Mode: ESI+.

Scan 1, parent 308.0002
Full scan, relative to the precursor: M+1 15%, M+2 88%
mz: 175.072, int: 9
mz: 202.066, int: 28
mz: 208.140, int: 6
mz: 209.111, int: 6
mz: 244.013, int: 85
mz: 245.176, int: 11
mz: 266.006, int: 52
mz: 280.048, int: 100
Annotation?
Reads as inorganic or metal-containing ion. This scan alone may not settle the call. RT = 5.8 min Collision energy 35.

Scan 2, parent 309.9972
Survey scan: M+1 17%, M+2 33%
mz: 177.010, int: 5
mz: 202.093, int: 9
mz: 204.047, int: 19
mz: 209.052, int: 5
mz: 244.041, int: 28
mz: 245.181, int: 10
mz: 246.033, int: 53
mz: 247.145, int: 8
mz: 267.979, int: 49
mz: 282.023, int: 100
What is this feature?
Reads as inorganic or metal-containing ion. This scan alone may not settle the call. RT = 5.8 min Collision energy 35.

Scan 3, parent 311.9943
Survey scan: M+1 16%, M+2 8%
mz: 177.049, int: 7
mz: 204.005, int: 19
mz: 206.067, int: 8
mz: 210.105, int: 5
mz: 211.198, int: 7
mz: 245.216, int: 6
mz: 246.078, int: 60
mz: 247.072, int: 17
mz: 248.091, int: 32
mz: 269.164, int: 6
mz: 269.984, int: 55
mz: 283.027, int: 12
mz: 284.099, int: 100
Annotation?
Reads as metal adduct ion. This scan alone may not settle the call. RT = 5.8 min Collision energy 35.

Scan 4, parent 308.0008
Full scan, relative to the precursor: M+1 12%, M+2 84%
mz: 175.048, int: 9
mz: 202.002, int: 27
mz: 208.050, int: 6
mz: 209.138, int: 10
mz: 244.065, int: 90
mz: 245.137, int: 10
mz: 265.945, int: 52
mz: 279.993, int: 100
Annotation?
Reads as inorganic or metal-containing ion. This scan alone may not settle the call. RT = 5.8 min Collision energy 35.

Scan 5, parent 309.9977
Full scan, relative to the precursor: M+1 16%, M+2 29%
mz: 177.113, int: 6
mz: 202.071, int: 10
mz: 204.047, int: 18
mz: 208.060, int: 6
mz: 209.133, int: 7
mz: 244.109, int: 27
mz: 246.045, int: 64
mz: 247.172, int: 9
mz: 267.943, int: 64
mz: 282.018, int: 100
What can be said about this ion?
Reads as inorganic or metal-containing ion. This scan alone may not settle the call. RT = 5.8 min Collision energy 35.

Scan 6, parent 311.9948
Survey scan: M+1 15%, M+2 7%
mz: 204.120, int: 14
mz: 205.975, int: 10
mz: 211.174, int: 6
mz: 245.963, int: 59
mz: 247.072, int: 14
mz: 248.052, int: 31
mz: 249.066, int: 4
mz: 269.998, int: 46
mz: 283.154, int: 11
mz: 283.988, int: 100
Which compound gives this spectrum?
Reads as metal adduct ion. This scan alone may not settle the call. RT = 5.8 min Collision energy 35.

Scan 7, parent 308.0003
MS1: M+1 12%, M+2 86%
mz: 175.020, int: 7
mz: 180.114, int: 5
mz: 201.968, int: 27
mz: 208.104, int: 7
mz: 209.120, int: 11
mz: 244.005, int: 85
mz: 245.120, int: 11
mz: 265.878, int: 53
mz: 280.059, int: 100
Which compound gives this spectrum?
Reads as inorganic or metal-containing ion. This scan alone may not settle the call. RT = 5.8 min Collision energy 35.

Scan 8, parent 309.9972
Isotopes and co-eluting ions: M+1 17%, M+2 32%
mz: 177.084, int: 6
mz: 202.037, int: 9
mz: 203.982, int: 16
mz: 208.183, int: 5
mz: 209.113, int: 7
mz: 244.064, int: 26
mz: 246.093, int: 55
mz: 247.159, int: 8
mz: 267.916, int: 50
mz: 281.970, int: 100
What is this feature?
Reads as inorganic or metal-containing ion. This scan alone may not settle the call. RT = 5.9 min Collision energy 35.

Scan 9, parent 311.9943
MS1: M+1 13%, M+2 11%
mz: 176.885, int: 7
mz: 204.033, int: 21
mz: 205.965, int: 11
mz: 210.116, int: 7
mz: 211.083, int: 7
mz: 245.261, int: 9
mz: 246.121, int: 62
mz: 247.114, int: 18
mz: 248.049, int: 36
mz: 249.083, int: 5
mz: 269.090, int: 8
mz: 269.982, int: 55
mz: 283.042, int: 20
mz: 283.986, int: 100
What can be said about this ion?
Reads as inorganic or metal-containing ion. This scan alone may not settle the call. RT = 5.9 min Collision energy 35.

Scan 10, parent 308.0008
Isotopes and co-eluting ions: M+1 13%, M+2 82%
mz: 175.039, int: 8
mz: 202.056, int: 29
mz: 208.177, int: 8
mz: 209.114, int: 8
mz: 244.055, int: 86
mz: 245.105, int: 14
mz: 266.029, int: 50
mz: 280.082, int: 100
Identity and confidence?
Reads as inorganic or metal-containing ion. This scan alone may not settle the call. RT = 5.9 min Collision energy 35.

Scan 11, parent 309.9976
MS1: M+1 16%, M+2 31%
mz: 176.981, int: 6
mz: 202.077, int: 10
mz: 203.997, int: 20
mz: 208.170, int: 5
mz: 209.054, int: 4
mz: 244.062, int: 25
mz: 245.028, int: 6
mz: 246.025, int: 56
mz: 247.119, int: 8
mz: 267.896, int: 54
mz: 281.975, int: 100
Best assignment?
Reads as inorganic or metal-containing ion. This scan alone may not settle the call. RT = 5.9 min Collision energy 35.

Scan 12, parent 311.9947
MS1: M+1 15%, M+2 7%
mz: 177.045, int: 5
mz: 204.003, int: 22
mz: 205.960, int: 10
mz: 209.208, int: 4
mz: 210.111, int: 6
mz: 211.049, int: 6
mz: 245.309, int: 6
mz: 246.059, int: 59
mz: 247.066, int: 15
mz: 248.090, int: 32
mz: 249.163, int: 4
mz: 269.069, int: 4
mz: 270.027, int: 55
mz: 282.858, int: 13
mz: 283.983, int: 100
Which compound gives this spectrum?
Reads as inorganic or metal-containing ion. This scan alone may not settle the call. RT = 5.9 min Collision energy 35.

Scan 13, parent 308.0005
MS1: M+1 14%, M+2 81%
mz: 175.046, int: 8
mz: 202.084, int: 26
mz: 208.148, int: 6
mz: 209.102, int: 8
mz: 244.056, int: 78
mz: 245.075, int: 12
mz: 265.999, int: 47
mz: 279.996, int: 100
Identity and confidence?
Reads as inorganic or metal-containing ion. This scan alone may not settle the call. RT = 5.9 min Collision energy 35.

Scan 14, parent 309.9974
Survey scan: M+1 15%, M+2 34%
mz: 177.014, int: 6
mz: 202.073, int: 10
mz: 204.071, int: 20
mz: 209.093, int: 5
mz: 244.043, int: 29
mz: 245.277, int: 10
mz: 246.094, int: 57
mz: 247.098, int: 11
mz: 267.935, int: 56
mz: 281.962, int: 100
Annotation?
Reads as inorganic or metal-containing ion. This scan alone may not settle the call. RT = 5.9 min Collision energy 35.

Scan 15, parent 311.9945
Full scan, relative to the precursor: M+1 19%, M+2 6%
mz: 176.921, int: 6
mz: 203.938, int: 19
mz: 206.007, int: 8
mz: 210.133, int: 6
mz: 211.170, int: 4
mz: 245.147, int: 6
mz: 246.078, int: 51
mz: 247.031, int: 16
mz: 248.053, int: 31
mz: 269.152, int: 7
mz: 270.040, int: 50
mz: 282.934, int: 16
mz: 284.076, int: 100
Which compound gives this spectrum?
Reads as inorganic or metal-containing ion. This scan alone may not settle the call. RT = 5.9 min Collision energy 35.

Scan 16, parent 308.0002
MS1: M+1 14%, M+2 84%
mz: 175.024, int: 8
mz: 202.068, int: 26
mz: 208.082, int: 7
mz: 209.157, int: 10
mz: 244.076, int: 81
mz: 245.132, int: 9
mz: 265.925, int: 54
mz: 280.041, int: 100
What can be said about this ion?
Reads as inorganic or metal-containing ion. This scan alone may not settle the call. RT = 5.9 min Collision energy 35.

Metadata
Organism listed for the study: Brassica oleracea var. capitata
Mass spectrometer: LTQ-FT (Thermo Fisher Scientific)
This injection: tissue: leaf; organism: Brassica oleracea var. capitata; cultivar: Hatukoi
Dataset: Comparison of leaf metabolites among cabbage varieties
